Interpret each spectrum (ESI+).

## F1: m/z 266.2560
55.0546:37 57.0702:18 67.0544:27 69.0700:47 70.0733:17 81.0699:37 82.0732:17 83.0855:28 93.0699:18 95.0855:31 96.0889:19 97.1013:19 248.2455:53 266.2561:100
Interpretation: Ion formula C18H33O+; adduct and structure open. Likely class: Fatty Acyls. What was isolated is the M+1 isotope of that ion. Estimated probability 0.93. Eluted at 0.1 min.

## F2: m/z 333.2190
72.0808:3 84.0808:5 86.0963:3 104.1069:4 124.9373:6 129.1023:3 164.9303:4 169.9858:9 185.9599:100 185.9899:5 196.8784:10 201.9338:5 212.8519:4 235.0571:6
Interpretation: Ion formula C19H34KO2+; adduct and structure open. This ion alone may not settle the call. Some main peaks are unassigned, so the spectrum may be mixed. Eluted at 0.3 min.

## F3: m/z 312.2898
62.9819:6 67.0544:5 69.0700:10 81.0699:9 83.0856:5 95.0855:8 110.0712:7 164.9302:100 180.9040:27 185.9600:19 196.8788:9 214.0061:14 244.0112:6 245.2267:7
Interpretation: Ion formula probably C19H38NO2+. Some main peaks are unassigned, so the spectrum may be mixed. Eluted at 0.3 min.

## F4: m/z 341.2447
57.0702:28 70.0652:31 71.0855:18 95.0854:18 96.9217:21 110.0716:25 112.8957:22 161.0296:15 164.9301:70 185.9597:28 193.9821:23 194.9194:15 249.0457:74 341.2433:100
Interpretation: Small ions: 110.0716 C5H8N3+, 95.0854 C7H11+, 71.0855 C5H11+, 70.0652 C4H8N+, 57.0702 C4H9+. Eluted at 0.3 min.

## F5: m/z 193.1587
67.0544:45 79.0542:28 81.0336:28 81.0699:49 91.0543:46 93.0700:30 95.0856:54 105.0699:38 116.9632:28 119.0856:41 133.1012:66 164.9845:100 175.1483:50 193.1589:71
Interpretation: Neutral losses: H2O to 175.1483. Small ions: 133.1012 C10H13+, 119.0856 C9H11+, 105.0699 C8H9+, 95.0856 C7H11+, 93.0700 C7H9+, 91.0543 C7H7+, 81.0699 C6H9+, 81.0336 C5H5O+, 79.0542 C6H7+, 67.0544 C5H7+. Eluted at 0.6 min.

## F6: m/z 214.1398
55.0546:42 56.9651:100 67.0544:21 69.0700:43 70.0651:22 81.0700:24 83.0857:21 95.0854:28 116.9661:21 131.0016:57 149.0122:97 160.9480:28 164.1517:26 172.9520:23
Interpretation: No annotation. Eluted at 1.1 min.

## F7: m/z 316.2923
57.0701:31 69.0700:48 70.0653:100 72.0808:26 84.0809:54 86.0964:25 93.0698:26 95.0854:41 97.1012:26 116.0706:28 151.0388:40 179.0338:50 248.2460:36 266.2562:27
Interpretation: Small ions: 116.0706 C5H10NO2+, 97.1012 C7H13+, 95.0854 C7H11+, 93.0698 C7H9+, 86.0964 C5H12N+, 84.0809 C5H10N+, 72.0808 C4H10N+, 70.0653 C4H8N+, 69.0700 C5H9+, 57.0701 C4H9+. Eluted at 1.2 min.

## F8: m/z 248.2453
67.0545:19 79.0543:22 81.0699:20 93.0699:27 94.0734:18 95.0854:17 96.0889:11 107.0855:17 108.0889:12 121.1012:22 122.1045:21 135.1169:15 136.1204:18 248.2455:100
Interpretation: Unassigned. Eluted at 1.4 min.

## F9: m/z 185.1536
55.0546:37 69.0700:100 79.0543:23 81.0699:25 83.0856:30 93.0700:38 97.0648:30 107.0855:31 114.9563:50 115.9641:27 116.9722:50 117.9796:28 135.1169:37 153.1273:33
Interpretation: Neutral losses: CH4O to 153.1273. Small ions: 153.1273 C10H17O+, 97.0648 C6H9O+, 83.0856 C6H11+, 81.0699 C6H9+, 69.0700 C5H9+, 55.0546 C4H7+. Eluted at 2.0 min.

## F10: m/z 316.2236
69.0700:4[C5H9+] 70.0653:7[C4H8N+] 72.0809:5[C4H10N+] 81.0699:4[C6H9+] 84.0808:4[C5H10N+] 86.0965:100[C5H12N+] 99.0806:3 132.0114:4 132.1020:6[C6H14NO2+ loss of C9H16N2O2] 157.1337:50[C8H17N2O+ loss of C7H13NO3] 179.0338:3 185.1286:28[C9H17N2O2+ loss of C6H13NO2] 203.1390:5[C9H19N2O3+ loss of C6H11NO]
Interpretation: [M+H]+ of C15H29N3O4; a weak lead is Ala-Leu-Ile, CCC(C)C(NC(=O)C(CC(C)C)NC(=O)C(C)N)C(=O)O or something close to it. Estimated probability 0.51. Eluted at 2.4 min.

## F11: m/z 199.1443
55.0546:10[C4H7+ loss of C6H12N2O2] 69.0700:8[C5H9+ loss of C5H10N2O2] 70.0652:8[C4H8N+ loss of C6H11NO2] 72.0808:100[C4H10N+ loss of C6H9NO2] 73.0649:7[C4H9O+ loss of C6H10N2O] 74.0965:15[C4H12N+ loss of C6H7NO2] 83.0856:8[C6H11+ loss of C4H8N2O2] 86.0964:5[C5H12N+ loss of C5H7NO2] 91.0542:5[C7H7+ loss of C3H12N2O2] 93.0698:7[C7H9+ loss of C3H10N2O2] 100.0757:6[C5H10NO+ loss of C5H9NO] 107.0858:5[C8H11+ loss of C2H8N2O2] 153.1024:5[C8H13N2O+ loss of C2H6O] 172.1331:17[C9H18NO2+ loss of HCN]
Interpretation: Ion formula probably C10H19N2O2+. Estimated probability 0.65. Eluted at 2.5 min.

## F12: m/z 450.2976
55.0546:10[C4H7+] 60.0811:18[C3H10N+] 67.0544:22[C5H7+] 69.0700:11[C5H9+] 79.0545:6[C6H7+] 81.0700:22[C6H9+] 84.0809:13[C5H10N+] 85.0285:100[C4H5O2+] 95.0856:18[C7H11+] 109.1010:7[C8H13+] 278.2844:34[C19H36N+ loss of C3H9O6P] 296.2946:26[C19H38NO+ loss of C3H7O5P] 432.2874:20[C22H43NO5P+ loss of H2O] 450.2968:38[precursor]
Interpretation: Ion formula probably C22H45NO6P+. This ion alone may not settle the call. Estimated probability 0.89. Eluted at 3.0 min.

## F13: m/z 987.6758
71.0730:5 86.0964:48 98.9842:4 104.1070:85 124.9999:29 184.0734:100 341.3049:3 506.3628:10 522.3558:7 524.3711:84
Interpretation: Small ions: 104.1070 C5H14NO+, 86.0964 C5H12N+. Eluted at 3.1 min.

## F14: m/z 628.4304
57.0338:8[C3H5O+] 57.0703:9[C4H9+] 59.0494:43[C3H7O+] 67.0544:9[C5H7+] 81.0699:7[C6H9+] 86.0965:27[C5H12N+] 87.0440:8[C4H7O2+] 91.0542:8[C7H7+] 95.0856:8[C7H11+] 104.1071:100[C5H14NO+] 146.9821:11[C2H5NaO4P+] 184.0737:11 569.3580:20[C29H55NaO7P+ loss of C3H9N] 628.4285:13[precursor]
Interpretation: Likely the lipid LPC 24:1 (C32H64NO7P, [M+Na]+). Estimated probability 0.89. Eluted at 3.3 min.

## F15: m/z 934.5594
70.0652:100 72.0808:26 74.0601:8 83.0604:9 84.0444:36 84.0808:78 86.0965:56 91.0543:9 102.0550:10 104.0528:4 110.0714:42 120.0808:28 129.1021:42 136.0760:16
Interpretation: Small ions: 136.0760 C8H10NO+, 129.1021 C6H13N2O+, 120.0808 C8H10N+, 110.0714 C5H8N3+, 102.0550 C4H8NO2+, 91.0543 C7H7+, 86.0965 C5H12N+, 84.0808 C5H10N+, 84.0444 C4H6NO+, 83.0604 C4H7N2+, 74.0601 C3H8NO+, 72.0808 C4H10N+, 70.0652 C4H8N+. Eluted at 6.0 min.

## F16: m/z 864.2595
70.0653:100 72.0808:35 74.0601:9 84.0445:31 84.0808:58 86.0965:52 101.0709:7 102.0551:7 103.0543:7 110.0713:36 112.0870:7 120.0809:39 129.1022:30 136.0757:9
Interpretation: Small ions: 136.0757 C8H10NO+, 129.1022 C6H13N2O+, 120.0809 C8H10N+, 112.0870 C5H10N3+, 110.0713 C5H8N3+, 103.0543 C8H7+, 102.0551 C4H8NO2+, 101.0709 C4H9N2O+, 86.0965 C5H12N+, 84.0808 C5H10N+, 84.0445 C4H6NO+, 74.0601 C3H8NO+, 72.0808 C4H10N+, 70.0653 C4H8N+. Eluted at 6.0 min.

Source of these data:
Species: Mus musculus
Instrument: Q Exactive
Treatment: uninfected control
Material: large intestine tissue
Method: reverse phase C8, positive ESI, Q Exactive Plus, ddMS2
Time: 89 days post infection
Setting: 2.5 cm from anus
Health: healthy
Project: Mice GIMap Large-Intestine Positive
MassIVE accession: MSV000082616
